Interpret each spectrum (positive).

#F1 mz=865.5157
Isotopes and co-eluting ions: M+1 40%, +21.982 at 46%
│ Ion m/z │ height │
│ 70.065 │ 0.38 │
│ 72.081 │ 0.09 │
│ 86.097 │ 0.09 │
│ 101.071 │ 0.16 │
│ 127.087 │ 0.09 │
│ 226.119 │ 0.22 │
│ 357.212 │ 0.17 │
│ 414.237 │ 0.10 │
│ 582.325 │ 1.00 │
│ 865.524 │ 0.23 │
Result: Low-mass fragments fit 127.087 C6H11N2O+, 101.071 C4H9N2O+, 86.097 C5H12N+, 72.081 C4H10N+, 70.065 C4H8N+. Commonly read as 70.065 (proline immonium), though other structures fit. No confident formula. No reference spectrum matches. Retention time: 595 s. Energy setting: 30.

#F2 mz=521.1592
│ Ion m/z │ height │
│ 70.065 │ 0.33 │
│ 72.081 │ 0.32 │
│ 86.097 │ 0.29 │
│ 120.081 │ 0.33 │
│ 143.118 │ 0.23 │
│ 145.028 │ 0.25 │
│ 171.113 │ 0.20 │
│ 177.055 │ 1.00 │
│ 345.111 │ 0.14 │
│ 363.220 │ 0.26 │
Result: C24H29N2O9S+; most likely C24H28N2O9S as [M+H]+. No structure assigned. Class: Cinnamic acids and derivatives. A better scan would help confirm this. Confidence 0.92. The spectrum may be mixed. Retention time: 596 s. Energy setting: 30.
Annotated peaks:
345.111 C14H21N2O6S+
177.055 C10H9O3+
171.113 C8H15N2O2+
145.028 C9H5O2+
143.118 C7H15N2O+
120.081 C8H10N+
86.097 C5H12N+
72.081 C4H10N+
70.065 C4H8N+
Candidates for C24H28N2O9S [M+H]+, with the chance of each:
COc1cc(C=CC(=O)NCCCCNC(=O)C=Cc2ccc(OS(=O)(=O)O)c(OC)c2)ccc1O (in silico), p=0.13
not listed, p=0.87

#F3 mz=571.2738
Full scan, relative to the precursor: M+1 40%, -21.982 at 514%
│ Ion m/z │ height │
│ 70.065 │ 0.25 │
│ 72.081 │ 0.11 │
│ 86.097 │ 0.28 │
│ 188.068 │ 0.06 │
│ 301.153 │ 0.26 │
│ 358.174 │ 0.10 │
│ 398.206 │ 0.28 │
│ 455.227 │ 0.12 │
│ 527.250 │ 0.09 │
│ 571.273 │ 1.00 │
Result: Tentative composition C27H40N4NaO8+. This ion alone may not settle the call. Confidence 0.70. Retention time: 597 s. Energy setting: 30.
Annotated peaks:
571.273 C27H40N4NaO8+ precursor
455.227 C22H32N4NaO5+
398.206 C20H29N3NaO4+
358.174 C17H25N3NaO4+
301.153 C15H22N2NaO3+
188.068 C9H11NNaO2+
86.097 C5H12N+
72.081 C4H10N+
70.065 C4H8N+

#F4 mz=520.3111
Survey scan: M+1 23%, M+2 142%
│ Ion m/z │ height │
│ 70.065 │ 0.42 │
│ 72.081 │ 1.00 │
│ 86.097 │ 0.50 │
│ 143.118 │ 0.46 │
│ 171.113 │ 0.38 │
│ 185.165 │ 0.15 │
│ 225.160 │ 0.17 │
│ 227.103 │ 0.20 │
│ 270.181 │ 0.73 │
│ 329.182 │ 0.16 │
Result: Low-mass fragments fit 171.113 C8H15N2O2+, 143.118 C7H15N2O+, 86.097 C5H12N+, 72.081 C4H10N+, 70.065 C4H8N+. Commonly read as 86.097 (leucine or isoleucine immonium), 70.065 (proline immonium), though other structures fit. No confident formula. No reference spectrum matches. Retention time: 597 s. Energy setting: 30.

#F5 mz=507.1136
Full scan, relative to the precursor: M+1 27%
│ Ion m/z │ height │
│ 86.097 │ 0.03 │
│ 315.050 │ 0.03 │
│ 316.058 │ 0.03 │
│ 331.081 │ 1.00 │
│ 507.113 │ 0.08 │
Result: Tentatively COc1cc(-c2cc(=O)c3c(O)cc(OC4OC(C(=O)O)C(O)C(O)C4O)cc3o2)cc(O)c1OC or a related isomer (C23H22O13, [M+H]+). Class: Flavonoids. Confidence 0.51. Retention time: 597 s. Energy setting: 30.
Annotated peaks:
507.113 C23H23O13+ precursor
331.081 C17H15O7+
Candidates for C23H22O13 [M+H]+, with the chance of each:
7-GlcA tricin, COc1cc(-c2cc(=O)c3c(O)cc(OC4OC(C(=O)O)C(O)C(O)C4O)cc3o2)cc(OC)c1O, p=0.19
COc1cc(-c2cc(=O)c3c(O)cc(OC4OC(C(=O)O)C(O)C(O)C4O)cc3o2)cc(O)c1OC, p=0.04
not listed, p=0.77

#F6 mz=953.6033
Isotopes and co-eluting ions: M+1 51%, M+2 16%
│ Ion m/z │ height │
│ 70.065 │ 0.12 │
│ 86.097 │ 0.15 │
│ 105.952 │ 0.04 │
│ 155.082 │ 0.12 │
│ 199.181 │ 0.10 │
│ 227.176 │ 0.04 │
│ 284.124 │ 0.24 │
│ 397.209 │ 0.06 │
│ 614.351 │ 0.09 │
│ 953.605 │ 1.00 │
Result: C45H81N10O12+; most likely C45H80N10O12 as [M+H]+. No structure assigned. Confidence 0.87. Retention time: 598 s. Energy setting: 30.
Annotated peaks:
953.605 C45H81N10O12+ precursor
614.351 C27H48N7O9+
284.124 C12H18N3O5+
227.176 C12H23N2O2+
199.181 C11H23N2O+
155.082 C7H11N2O2+
86.097 C5H12N+
70.065 C4H8N+

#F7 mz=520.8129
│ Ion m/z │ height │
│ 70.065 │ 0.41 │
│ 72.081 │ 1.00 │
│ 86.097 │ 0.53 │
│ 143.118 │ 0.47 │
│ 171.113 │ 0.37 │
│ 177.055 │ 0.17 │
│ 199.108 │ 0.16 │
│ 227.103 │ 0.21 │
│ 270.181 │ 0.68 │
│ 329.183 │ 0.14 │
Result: Low-mass fragments fit 171.113 C8H15N2O2+, 143.118 C7H15N2O+, 86.097 C5H12N+, 72.081 C4H10N+, 70.065 C4H8N+. Commonly read as 86.097 (leucine or isoleucine immonium), 70.065 (proline immonium), though other structures fit. No confident formula. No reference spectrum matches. The spectrum may be mixed. Retention time: 598 s. Energy setting: 30.

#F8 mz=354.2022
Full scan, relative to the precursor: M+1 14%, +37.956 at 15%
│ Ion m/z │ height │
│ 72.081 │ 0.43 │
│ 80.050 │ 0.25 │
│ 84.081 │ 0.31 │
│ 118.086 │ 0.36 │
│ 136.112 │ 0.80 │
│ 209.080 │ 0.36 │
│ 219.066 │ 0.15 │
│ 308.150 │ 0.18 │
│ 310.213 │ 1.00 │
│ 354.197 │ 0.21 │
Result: Tentative composition C17H28N3O5+. Confidence 0.51. Retention time: 598 s. Energy setting: 30.
Annotated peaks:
310.213 C16H28N3O3+ loss of CO2
308.150 C16H22NO5+ loss of CH6N2
209.080 C11H13O4+
136.112 C9H14N+
118.086 C5H12NO2+
84.081 C5H10N+
80.050 C5H6N+
72.081 C4H10N+

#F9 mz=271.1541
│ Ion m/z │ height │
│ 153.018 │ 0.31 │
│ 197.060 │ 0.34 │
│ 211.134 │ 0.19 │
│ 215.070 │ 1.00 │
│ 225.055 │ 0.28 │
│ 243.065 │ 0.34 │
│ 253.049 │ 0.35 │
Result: Ion formula C14H23O5+; adduct and structure open. A better scan would help confirm this. The spectrum may be mixed. Retention time: 599 s. Energy setting: 30.

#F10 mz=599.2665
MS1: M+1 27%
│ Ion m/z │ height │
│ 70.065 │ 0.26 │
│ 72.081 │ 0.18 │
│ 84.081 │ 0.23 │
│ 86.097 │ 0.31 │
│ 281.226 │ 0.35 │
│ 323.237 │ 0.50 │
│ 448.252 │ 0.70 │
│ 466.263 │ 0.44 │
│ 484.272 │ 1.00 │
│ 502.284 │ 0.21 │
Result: Formula candidates: C27H44N4O7PS+ 0.52. Assuming C27H44N4O7PS+: peaks explained: 448.252 C25H38NO4S+, 281.226 C21H29+, 86.097 C5H12N+, 84.081 C5H10N+, 72.081 C4H10N+, 70.065 C4H8N+. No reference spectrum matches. Retention time: 600 s. Energy setting: 30.

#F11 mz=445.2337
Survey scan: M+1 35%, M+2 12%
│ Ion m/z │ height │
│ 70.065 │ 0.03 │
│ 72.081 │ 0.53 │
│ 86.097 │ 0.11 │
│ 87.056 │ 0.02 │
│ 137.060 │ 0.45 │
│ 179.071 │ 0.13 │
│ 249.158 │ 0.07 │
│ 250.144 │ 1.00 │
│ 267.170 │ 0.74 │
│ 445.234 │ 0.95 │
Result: [M+H]+ of C24H32N2O6; best candidate, uncertain: JBIR-94, COc1cc(CCC(=O)NCCCCNC(=O)CCc2ccc(O)c(OC)c2)ccc1O. Class: Phenols. Confidence 0.69. Retention time: 600 s. Energy setting: 30.
Annotated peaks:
445.234 C24H33N2O6+ precursor
267.170 C14H23N2O3+
250.144 C14H20NO3+
179.071 C10H11O3+
137.060 C8H9O2+
86.097 C5H12N+
72.081 C4H10N+
Candidates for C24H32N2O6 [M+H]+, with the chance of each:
JBIR-94, COc1cc(CCC(=O)NCCCCNC(=O)CCc2ccc(O)c(OC)c2)ccc1O, p=0.69
not listed, p=0.31

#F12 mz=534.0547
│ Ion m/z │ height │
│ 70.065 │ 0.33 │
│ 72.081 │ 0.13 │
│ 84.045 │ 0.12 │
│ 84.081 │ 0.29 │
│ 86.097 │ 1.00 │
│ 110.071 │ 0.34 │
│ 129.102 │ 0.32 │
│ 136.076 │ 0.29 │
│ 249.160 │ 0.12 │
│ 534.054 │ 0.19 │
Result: Low-mass fragments fit 136.076 C8H10NO+, 129.102 C6H13N2O+, 110.071 C5H8N3+, 86.097 C5H12N+, 84.045 C4H6NO+, 72.081 C4H10N+, 70.065 C4H8N+. Commonly read as 136.076 (tyrosine immonium), 110.071 (histidine immonium), 86.097 (leucine or isoleucine immonium), though other structures fit. No confident formula. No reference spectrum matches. The spectrum may be mixed. Retention time: 601 s. Energy setting: 30.

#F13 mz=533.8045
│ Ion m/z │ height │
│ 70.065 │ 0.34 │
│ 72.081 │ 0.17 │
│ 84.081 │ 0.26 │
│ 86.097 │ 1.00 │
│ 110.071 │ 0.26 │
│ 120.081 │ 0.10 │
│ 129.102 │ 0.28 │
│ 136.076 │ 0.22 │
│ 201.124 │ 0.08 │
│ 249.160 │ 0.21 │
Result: Low-mass fragments fit 136.076 C8H10NO+, 129.102 C6H13N2O+, 120.081 C8H10N+, 110.071 C5H8N3+, 86.097 C5H12N+, 84.081 C5H10N+, 72.081 C4H10N+, 70.065 C4H8N+. Commonly read as 136.076 (tyrosine immonium), 110.071 (histidine immonium), 86.097 (leucine or isoleucine immonium), though other structures fit. No confident formula. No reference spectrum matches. The spectrum may be mixed. Retention time: 601 s. Energy setting: 30.

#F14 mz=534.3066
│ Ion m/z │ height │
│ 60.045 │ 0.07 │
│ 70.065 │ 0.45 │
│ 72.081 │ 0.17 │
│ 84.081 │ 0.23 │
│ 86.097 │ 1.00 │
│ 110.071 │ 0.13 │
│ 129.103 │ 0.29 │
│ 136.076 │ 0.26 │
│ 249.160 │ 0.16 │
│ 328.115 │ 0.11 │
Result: Low-mass fragments fit 136.076 C8H10NO+, 129.103 C6H13N2O+, 110.071 C5H8N3+, 86.097 C5H12N+, 84.081 C5H10N+, 72.081 C4H10N+, 70.065 C4H8N+, 60.045 C2H6NO+. Commonly read as 136.076 (tyrosine immonium), 86.097 (leucine or isoleucine immonium), 84.081 (lysine or pipecolate immonium), though other structures fit. No confident formula. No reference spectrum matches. The spectrum may be mixed. Retention time: 601 s. Energy setting: 30.

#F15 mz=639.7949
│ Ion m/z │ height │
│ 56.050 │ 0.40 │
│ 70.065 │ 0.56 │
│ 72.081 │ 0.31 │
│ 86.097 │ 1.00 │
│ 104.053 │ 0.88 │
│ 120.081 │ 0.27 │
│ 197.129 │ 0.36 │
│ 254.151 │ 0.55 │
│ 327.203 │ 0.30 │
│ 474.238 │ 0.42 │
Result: Low-mass fragments fit 120.081 C8H10N+, 86.097 C5H12N+, 72.081 C4H10N+, 70.065 C4H8N+, 56.050 C3H6N+. Commonly read as 120.081 (phenylalanine immonium), 86.097 (leucine or isoleucine immonium), 70.065 (proline immonium), though other structures fit. No confident formula. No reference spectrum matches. The spectrum may be mixed. Retention time: 602 s. Energy setting: 30.

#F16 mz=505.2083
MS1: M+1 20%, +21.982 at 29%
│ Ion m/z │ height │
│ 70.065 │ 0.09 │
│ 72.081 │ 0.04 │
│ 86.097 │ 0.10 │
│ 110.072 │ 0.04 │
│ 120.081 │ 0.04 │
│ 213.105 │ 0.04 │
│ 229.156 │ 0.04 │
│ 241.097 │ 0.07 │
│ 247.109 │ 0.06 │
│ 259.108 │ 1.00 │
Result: Tentative composition C27H34KN2O5+. This ion alone may not settle the call. Confidence 0.71. Retention time: 602 s. Energy setting: 30.
Annotated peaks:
259.108 C14H15N2O3+
241.097 C14H13N2O2+
213.105 C13H18K+
86.097 C5H12N+
70.065 C4H8N+

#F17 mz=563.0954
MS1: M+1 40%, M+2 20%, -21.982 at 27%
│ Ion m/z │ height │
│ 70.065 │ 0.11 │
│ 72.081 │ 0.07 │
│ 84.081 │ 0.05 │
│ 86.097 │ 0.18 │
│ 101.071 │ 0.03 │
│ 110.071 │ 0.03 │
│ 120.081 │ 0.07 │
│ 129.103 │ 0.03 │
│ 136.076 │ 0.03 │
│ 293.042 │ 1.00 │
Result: Low-mass fragments fit 120.081 C8H10N+, 86.097 C5H12N+, 72.081 C4H10N+, 70.065 C4H8N+. Commonly read as 86.097 (leucine or isoleucine immonium), though other structures fit. No confident formula. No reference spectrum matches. Retention time: 602 s. Energy setting: 30.

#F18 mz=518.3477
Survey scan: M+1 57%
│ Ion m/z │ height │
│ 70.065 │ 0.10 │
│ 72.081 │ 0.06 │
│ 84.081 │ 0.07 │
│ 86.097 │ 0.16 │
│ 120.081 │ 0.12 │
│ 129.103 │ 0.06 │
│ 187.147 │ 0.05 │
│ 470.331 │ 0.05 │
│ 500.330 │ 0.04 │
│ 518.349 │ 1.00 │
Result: Low-mass fragments fit 129.103 C6H13N2O+, 120.081 C8H10N+, 86.097 C5H12N+, 84.081 C5H10N+, 72.081 C4H10N+, 70.065 C4H8N+. Commonly read as 120.081 (phenylalanine immonium), 86.097 (leucine or isoleucine immonium), 84.081 (lysine or pipecolate immonium), though other structures fit. No confident formula. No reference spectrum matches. Retention time: 604 s. Energy setting: 30.

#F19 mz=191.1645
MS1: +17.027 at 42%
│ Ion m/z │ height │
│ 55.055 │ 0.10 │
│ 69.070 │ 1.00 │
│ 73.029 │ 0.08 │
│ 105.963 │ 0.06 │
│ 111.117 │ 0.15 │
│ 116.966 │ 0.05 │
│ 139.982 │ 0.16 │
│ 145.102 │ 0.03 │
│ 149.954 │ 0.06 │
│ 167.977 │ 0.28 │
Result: C10H23O3+; most likely C10H22O3 as [M+H]+. No structure assigned. Confidence 0.81. Retention time: 604 s. Energy setting: 30.
Annotated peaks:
111.117 C8H15+ loss of C2H8O3
73.029 C3H5O2+
69.070 C5H9+
55.055 C4H7+
Candidates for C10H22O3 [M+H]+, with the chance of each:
8-(2-hydroxyethoxy)octan-1-ol, OCCCCCCCCOCCO, p=0.18
not listed, p=0.82

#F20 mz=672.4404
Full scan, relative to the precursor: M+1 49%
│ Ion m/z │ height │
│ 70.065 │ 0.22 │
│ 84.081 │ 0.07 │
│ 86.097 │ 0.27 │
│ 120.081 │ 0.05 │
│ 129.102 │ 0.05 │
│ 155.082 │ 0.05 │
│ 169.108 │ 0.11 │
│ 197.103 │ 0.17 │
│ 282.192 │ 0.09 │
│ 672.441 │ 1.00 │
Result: C30H58N9O8+; most likely C30H57N9O8 as [M+H]+. No structure assigned. A better scan would help confirm this. Confidence 0.79. Retention time: 604 s. Energy setting: 30.
Annotated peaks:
672.441 C30H58N9O8+ precursor
282.192 C13H24N5O2+
197.103 C8H13N4O2+
169.108 C7H13N4O+
155.082 C7H11N2O2+
129.102 C6H13N2O+
120.081 C8H10N+
86.097 C5H12N+
84.081 C5H10N+
70.065 C4H8N+

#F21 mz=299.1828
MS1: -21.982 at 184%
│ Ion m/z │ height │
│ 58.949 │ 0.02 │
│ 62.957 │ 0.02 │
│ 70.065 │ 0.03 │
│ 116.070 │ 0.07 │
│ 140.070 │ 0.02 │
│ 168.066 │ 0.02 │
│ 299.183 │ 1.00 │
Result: Low-mass fragments fit 70.065 C4H8N+. Commonly read as 70.065 (proline immonium), though other structures fit. No confident formula. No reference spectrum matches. Retention time: 605 s. Energy setting: 30.

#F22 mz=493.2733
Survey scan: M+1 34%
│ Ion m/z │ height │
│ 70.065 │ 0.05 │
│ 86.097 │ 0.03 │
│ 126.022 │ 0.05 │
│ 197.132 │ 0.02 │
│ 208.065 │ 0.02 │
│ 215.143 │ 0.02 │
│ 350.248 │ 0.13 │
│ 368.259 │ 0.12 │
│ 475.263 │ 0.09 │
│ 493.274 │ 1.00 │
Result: Precursor loses H2O to 475.263. Formula candidates: C26H41N2O5S+ 0.77. Assuming C26H41N2O5S+: fragments: 475.263 C26H39N2O4S+, 368.259 C24H34NO2+, 350.248 C24H32NO+, 215.143 C15H19O+, 208.065 C7H14NO4S+, 197.132 C15H17+, 126.022 C2H8NO3S+, 86.097 C5H12N+, 70.065 C4H8N+. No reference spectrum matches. Retention time: 605 s. Energy setting: 30.

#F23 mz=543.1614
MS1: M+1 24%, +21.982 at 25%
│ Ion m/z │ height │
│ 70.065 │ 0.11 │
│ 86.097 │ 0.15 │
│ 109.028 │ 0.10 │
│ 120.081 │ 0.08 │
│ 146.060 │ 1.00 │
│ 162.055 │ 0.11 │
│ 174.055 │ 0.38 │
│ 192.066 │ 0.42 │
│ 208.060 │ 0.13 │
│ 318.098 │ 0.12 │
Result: Low-mass fragments fit 120.081 C8H10N+, 109.028 C6H5O2+, 70.065 C4H8N+. Formula candidates: C26H27N2O11+ 0.35. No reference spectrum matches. Retention time: 605 s. Energy setting: 30.

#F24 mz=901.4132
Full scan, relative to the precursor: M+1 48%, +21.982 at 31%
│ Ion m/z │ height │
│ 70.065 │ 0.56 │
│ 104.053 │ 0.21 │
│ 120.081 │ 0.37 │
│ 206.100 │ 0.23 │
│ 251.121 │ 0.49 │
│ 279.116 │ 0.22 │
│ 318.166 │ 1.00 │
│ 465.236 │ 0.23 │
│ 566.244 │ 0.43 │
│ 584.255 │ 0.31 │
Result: Tentative composition C42H61N8O12S+. Confidence 0.69. Retention time: 606 s. Energy setting: 30.
Annotated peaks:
318.166 C13H24N3O6+
120.081 C8H10N+
104.053 C4H10NS+
70.065 C4H8N+
Candidates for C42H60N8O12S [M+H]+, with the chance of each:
CSCCC(N)C(=O)NC(Cc1ccccc1)C(=O)NC(C)C(=O)NC(CO)C(=O)NC(Cc1ccccc1)C(=O)N1CCCC1C(=O)NC(C(=O)NC(C(=O)O)C(C)O)C(C)O (in silico), p=0.12
not listed, p=0.88

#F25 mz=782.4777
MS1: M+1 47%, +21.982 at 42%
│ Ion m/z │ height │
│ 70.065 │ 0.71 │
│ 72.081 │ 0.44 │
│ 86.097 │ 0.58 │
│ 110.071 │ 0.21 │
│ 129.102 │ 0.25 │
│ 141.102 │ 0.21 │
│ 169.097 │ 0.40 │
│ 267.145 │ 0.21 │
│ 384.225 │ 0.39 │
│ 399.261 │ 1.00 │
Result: Low-mass fragments fit 169.097 C8H13N2O2+, 141.102 C7H13N2O+, 129.102 C6H13N2O+, 110.071 C5H8N3+, 86.097 C5H12N+, 72.081 C4H10N+, 70.065 C4H8N+. Commonly read as 110.071 (histidine immonium), 86.097 (leucine or isoleucine immonium), 70.065 (proline immonium), though other structures fit. No confident formula. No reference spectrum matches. Retention time: 606 s. Energy setting: 30.

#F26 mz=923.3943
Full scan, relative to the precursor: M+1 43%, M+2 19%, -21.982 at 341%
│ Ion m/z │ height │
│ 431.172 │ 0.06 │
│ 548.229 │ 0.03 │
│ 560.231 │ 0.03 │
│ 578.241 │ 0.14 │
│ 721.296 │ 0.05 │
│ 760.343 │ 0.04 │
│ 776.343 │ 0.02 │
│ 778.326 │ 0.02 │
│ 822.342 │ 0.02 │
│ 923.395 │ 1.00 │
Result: No confident formula. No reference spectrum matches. Retention time: 606 s. Energy setting: 30.

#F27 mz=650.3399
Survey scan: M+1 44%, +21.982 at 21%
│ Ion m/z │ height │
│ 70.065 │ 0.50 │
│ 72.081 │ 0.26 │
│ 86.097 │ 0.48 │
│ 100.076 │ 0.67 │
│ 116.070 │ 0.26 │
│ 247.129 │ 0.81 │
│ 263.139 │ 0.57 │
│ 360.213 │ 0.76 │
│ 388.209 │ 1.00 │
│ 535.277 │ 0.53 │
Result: C31H48N5O10+; most likely C31H47N5O10 as [M+H]+. No structure assigned. Confidence 0.73. Retention time: 607 s. Energy setting: 30.
Annotated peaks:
535.277 C26H39N4O8+
388.209 C17H30N3O7+
360.213 C16H30N3O6+
263.139 C14H19N2O3+
247.129 C10H19N2O5+
116.070 C5H10NO2+
100.076 C5H10NO+
86.097 C5H12N+
72.081 C4H10N+
70.065 C4H8N+

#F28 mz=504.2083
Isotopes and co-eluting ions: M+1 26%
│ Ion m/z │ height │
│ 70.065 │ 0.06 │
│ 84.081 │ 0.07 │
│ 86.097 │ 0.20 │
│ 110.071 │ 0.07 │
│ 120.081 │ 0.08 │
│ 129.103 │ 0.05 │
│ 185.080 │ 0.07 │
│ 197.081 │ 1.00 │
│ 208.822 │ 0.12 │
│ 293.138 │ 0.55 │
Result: Low-mass fragments fit 129.103 C6H13N2O+, 120.081 C8H10N+, 110.071 C5H8N3+, 84.081 C5H10N+, 70.065 C4H8N+. No confident formula. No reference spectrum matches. Retention time: 607 s. Energy setting: 30.

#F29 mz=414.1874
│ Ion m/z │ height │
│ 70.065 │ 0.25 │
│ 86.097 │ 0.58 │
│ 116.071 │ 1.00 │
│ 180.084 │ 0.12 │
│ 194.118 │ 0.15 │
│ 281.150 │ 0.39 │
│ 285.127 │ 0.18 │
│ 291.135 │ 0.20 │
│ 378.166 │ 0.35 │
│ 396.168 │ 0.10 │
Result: Precursor loses 2 H2O to 378.166. Formula candidates: C18H28N3O8+ 0.67. The first would be C18H27N3O8 as [M+H]+. Assuming C18H28N3O8+: peaks explained: 378.166 C18H24N3O6+, 291.135 C15H19N2O4+, 281.150 C14H21N2O4+, 194.118 C11H16NO2+, 116.071 C5H10NO2+, 86.097 C5H12N+, 70.065 C4H8N+. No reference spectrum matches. The spectrum may be mixed. Retention time: 608 s. Energy setting: 30.

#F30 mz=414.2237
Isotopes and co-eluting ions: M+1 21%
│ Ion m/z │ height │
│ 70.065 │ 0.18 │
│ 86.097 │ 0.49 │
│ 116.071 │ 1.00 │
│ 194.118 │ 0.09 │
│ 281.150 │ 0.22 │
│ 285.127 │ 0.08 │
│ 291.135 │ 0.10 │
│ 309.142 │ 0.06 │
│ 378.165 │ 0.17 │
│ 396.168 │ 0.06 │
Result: Formula candidates: C19H32N3O7+ 0.57. The first would be C19H31N3O7 as [M+H]+. Assuming C19H32N3O7+: peaks explained: 281.150 C14H21N2O4+, 194.118 C11H16NO2+, 116.071 C5H10NO2+, 86.097 C5H12N+, 70.065 C4H8N+. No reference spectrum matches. Retention time: 608 s. Energy setting: 30.

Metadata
Mass spectrometer: Thermo Q Exactive Orbitrap
Study design: Mouse intestinal contents were profiled by untargeted metabolomics to see how enterotoxigenic Bacteroides fragilis and its toxin BFT change the gut metabolome.
Preparation in this study: Intestinal contents lysed in acetonitrile/methanol/ammonium bicarbonate, proteins precipitated with methanol, dried and reconstituted; RPLC positive mode on Hypersil Gold C18, Q Exactive HF Orbitrap, 30 min gradient.
Run type: pooled QC
Sample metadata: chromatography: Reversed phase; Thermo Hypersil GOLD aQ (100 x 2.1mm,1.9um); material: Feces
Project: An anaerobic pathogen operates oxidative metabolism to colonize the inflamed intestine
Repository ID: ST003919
